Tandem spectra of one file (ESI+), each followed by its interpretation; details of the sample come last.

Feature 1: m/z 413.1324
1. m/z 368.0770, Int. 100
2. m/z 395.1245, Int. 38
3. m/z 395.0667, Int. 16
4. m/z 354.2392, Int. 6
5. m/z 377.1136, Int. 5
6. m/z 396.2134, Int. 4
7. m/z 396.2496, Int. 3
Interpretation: Formula candidates: C21H21N2O7+ 0.35. Mass differences fit C2H7N to 368.0770. It comes off at 2053 s.

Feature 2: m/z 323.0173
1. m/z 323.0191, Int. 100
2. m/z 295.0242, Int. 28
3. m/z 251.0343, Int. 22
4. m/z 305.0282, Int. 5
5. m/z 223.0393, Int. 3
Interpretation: Formula candidates: C9H11N2O9S+ 0.19; C11H8N4O6P+ 0.10. Mass differences fit CO to 295.0242. It comes off at 2058 s.

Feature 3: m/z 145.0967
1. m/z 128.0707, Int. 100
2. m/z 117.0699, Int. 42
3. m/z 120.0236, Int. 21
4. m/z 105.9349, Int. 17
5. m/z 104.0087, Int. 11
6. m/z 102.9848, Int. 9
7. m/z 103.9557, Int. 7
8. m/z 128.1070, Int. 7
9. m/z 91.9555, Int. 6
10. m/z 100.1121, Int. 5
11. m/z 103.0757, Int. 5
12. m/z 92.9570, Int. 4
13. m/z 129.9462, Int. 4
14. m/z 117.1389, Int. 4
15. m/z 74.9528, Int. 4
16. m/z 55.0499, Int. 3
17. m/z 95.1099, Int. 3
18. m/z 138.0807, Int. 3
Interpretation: Ion C6H13N2O2+, likely [M+H]+ of C6H12N2O2; structure open. Estimated probability 0.72. It comes off at 2047 s.
Candidates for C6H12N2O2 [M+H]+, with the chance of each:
15% Adipamide, NC(=O)CCCCC(N)=O
3% 3-methylpentanediamide, CC(CC(N)=O)CC(N)=O
82% not listed
Assigned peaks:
103.0757 C5H11O2+ loss of CH2N2
128.0707 C6H10NO2+ loss of NH3

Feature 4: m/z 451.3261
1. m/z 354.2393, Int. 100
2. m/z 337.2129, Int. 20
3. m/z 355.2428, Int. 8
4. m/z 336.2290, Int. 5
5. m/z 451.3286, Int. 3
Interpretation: Best ion formula, uncertain: C24H43N4O4+. Estimated probability 0.80. It comes off at 2025 s.
Candidates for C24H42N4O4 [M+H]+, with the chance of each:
11% O=C1CCCCC(=O)NCCCCCCNC(=O)CCCCC(=O)NCCCCC=CN1 (in silico)
89% not listed
Assigned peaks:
336.2290 C18H30N3O3+
337.2129 C18H29N2O4+
354.2393 C18H32N3O4+ loss of C6H11N
451.3286 C24H43N4O4+ (precursor)

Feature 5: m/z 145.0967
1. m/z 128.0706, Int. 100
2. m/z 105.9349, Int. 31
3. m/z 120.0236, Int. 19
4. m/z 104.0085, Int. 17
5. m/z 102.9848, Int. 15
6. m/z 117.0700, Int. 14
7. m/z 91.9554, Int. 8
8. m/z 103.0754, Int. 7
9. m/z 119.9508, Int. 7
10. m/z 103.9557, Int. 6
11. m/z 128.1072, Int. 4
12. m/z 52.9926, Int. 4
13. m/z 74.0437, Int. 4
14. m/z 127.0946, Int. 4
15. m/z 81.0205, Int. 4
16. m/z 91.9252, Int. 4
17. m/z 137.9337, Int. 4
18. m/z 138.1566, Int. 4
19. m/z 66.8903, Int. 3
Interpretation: Ion C6H13N2O2+, likely [M+H]+ of C6H12N2O2; structure open. Estimated probability 0.73. It comes off at 2013 s.
Candidates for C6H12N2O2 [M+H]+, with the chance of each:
15% Adipamide, NC(=O)CCCCC(N)=O
3% 3-methylpentanediamide, CC(CC(N)=O)CC(N)=O
82% not listed
Assigned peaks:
103.0754 C5H11O2+ loss of CH2N2
128.0706 C6H10NO2+ loss of NH3

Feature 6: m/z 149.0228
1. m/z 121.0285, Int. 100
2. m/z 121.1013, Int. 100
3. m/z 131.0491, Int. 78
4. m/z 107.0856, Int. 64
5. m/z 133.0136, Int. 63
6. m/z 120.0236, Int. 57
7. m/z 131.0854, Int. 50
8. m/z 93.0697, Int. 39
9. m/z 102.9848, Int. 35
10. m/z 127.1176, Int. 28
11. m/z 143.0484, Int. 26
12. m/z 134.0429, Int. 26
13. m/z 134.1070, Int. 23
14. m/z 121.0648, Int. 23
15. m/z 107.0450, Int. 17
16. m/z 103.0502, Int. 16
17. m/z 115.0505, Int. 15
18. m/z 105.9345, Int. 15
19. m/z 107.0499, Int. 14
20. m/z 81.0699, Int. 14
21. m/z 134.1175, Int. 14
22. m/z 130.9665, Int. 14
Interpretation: Best ion formula, uncertain: C8H5O3+. Some main peaks are unassigned, so the spectrum may be mixed. It comes off at 2016 s.

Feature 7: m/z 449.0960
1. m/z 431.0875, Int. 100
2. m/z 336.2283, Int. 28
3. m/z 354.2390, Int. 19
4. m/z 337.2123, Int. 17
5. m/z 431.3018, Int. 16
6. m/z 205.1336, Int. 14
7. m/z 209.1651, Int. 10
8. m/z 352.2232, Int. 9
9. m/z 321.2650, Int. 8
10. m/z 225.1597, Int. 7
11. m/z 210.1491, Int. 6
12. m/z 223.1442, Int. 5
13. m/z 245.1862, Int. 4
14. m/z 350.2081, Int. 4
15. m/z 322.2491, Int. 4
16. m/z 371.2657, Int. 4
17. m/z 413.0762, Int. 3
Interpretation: Formula candidates: C18H26ClN2O5S2+ 0.12. Mass differences fit H2O to 431.0875. It comes off at 2008 s.

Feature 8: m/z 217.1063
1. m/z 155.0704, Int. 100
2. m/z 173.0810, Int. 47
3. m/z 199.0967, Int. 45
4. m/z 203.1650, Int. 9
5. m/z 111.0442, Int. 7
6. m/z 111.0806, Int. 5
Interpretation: Best ion formula, uncertain: C10H17O5+. This spectrum alone may not be enough to confirm it. Estimated probability 0.75. It comes off at 2048 s.
Candidates, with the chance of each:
10% bis(2-hydroxyethyl) hexanedioate, O=C(CCCCC(=O)OCCO)OCCO as [M+H-H2O]+
10% Lactone G (AA-DEG), O=C1CCCCC(=O)OCCOCCO1 as [M+H]+
7% 6-[2-(2-hydroxyethoxy)ethoxy]-6-oxohexanoic acid, O=C(O)CCCCC(=O)OCCOCCO as [M+H-H2O]+
73% not listed
Assigned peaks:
111.0442 C6H7O2+
111.0806 C7H11O+
155.0704 C8H11O3+ loss of C2H6O2
173.0810 C8H13O4+ loss of C2H4O
199.0967 C10H15O4+ loss of H2O

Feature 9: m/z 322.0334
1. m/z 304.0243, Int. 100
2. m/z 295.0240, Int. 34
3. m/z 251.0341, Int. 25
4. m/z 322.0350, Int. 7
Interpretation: Formula candidates: C9H12N3O8S+ 0.65. Top candidate: [M+H]+ of C9H11N3O8S. If C9H12N3O8S+: peaks explained: 304.0243 C9H10N3O7S+, 295.0240 C8H11N2O8S+, 251.0341 C7H11N2O6S+. Mass differences fit H2O to 304.0243, HCN to 295.0240. It comes off at 2007 s.

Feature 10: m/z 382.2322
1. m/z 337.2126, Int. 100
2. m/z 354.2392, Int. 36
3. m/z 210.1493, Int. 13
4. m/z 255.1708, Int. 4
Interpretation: Formula candidates: C19H32N3O5+ 0.63. Top candidate: [M+H]+ of C19H31N3O5. If C19H32N3O5+: peaks explained: 354.2392 C18H32N3O4+, 337.2126 C18H29N2O4+, 255.1708 C13H23N2O3+, 210.1493 C12H20NO2+. Mass differences fit CO to 354.2392, CH3NO to 337.2126. It comes off at 1998 s.

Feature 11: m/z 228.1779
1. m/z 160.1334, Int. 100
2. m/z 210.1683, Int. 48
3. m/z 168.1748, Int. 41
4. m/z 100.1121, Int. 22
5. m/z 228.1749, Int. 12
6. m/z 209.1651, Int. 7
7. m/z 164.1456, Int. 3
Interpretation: Mass differences fit H2O to 210.1683. It comes off at 2043 s.

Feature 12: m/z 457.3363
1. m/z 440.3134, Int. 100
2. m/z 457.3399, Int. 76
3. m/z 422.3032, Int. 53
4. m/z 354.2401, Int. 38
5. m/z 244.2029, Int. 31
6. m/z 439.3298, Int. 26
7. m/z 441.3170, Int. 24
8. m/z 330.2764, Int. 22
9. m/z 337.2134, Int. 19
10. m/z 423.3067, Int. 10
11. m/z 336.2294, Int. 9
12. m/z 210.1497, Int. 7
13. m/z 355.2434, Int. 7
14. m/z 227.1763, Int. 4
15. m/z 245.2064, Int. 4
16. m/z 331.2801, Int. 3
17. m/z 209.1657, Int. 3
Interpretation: Ion C23H45N4O5+, likely [M+H]+ of C23H44N4O5; structure open. Estimated probability 0.89. It comes off at 2062 s.
Assigned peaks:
210.1497 C12H20NO2+
244.2029 C12H26N3O2+
330.2764 C17H36N3O3+
422.3032 C23H40N3O4+ loss of H2O + NH3
439.3298 C23H43N4O4+ loss of H2O
440.3134 C23H42N3O5+ loss of NH3
457.3399 C23H45N4O5+ (precursor)

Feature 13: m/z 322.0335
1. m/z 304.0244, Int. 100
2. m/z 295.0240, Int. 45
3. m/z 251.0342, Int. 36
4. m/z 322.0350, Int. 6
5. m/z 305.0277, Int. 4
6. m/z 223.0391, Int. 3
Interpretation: Formula candidates: C9H12N3O8S+ 0.65. Top candidate: [M+H]+ of C9H11N3O8S. If C9H12N3O8S+: peaks explained: 304.0244 C9H10N3O7S+, 295.0240 C8H11N2O8S+, 251.0342 C7H11N2O6S+. Mass differences fit H2O to 304.0244, HCN to 295.0240. It comes off at 2040 s.

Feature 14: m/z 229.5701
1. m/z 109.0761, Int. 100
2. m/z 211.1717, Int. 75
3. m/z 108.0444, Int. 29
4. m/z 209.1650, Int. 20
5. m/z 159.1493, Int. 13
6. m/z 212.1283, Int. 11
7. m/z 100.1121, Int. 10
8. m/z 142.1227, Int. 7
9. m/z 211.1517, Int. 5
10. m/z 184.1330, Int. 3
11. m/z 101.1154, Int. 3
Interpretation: Not annotated. It comes off at 2018 s.

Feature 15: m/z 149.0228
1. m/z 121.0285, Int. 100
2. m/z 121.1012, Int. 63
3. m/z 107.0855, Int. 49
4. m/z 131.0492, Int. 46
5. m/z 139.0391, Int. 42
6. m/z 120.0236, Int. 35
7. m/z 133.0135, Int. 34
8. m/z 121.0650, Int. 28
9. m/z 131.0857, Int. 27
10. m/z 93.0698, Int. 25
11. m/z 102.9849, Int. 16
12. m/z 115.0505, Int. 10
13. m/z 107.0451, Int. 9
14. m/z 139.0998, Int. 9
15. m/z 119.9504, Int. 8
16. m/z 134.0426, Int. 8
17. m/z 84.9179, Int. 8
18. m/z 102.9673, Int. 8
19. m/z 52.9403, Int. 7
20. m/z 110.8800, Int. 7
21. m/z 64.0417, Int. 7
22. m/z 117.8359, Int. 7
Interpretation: Best ion formula, uncertain: C8H5O3+. Some main peaks are unassigned, so the spectrum may be mixed. It comes off at 2047 s.

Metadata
Source given for the study: environmental samples
Mass spectrometer: LTQ Orbitrap Velos Pro
Preparation in this study: Filtered stream water, nano-HPLC on in-house C18 column (ACN/water/formic acid gradient), LTQ Orbitrap Velos Pro, positive ESI, data-dependent top 5 CID MS2.
Sample: setting: Alex Branch stream; microcosm type: abiotic; material: stream water; time: day 0; health: hydraulic fracturing impacted; treatment: DBNPA biocide
Data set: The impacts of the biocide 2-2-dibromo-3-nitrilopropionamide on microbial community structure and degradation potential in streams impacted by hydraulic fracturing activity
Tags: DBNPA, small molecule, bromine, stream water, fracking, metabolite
